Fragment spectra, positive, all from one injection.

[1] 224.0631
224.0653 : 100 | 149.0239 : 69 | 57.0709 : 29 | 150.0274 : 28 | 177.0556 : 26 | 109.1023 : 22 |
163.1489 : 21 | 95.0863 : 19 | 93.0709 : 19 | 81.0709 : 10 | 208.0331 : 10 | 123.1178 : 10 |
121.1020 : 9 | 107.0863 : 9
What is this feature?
Unknown. Retention 1143 s.

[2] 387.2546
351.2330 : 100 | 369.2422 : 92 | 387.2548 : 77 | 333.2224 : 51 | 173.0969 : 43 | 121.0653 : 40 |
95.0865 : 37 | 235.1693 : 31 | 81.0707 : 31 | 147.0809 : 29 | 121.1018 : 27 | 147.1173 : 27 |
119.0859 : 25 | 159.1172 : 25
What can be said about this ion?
Ion formula C24H35O4+; adduct and structure open. Class: Steroids and steroid derivatives. A better scan would help confirm this. (p = 0.96). Retention 1144 s.
Ranked candidates for C24H34O4 [M+H]+: 0.11 3,12-Dioxo-5beta-chol-14-en-24-oic Acid, CC(CCC(=O)O)C1CC=C2C3CCC4CC(=O)CCC4(C)C3CC(=O)C21C; 0.04 1,7-Dioxo-5beta-chol-2-en-24-oic acid, CC(CCC(=O)O)C1CCC2C3C(=O)CC4CC=CC(=O)C4(C)C3CCC12C; 0.85 not listed
Annotated peaks: m/z 81.0707 C6H9+; m/z 95.0865 C7H11+; m/z 119.0859 C9H11+; m/z 121.0653 C8H9O+; m/z 121.1018 C9H13+; m/z 147.0809 C10H11O+; m/z 147.1173 C11H15+; m/z 159.1172 C12H15+; m/z 173.0969 C12H13O+; m/z 333.2224 C24H29O+ loss of 3 H2O; m/z 351.2330 C24H31O2+ loss of 2 H2O; m/z 387.2548 precursor

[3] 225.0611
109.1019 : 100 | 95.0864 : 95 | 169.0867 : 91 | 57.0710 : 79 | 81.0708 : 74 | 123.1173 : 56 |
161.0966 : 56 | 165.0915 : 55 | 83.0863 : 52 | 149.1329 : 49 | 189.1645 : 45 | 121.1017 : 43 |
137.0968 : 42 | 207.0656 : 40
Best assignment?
Unassigned. Retention 1144 s.

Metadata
Organism or sample type: Mus musculus
Mass spectrometer: Q-Exactive
Study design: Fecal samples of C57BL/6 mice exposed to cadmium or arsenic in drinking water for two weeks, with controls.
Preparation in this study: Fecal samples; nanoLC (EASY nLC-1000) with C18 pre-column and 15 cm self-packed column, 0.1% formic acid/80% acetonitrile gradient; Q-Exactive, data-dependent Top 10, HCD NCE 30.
Strain: C57BL/6
Method: nanoLC Q-Exactive positive DDA
Medium: drinking water
Time: 2 weeks exposure
Material: feces
Data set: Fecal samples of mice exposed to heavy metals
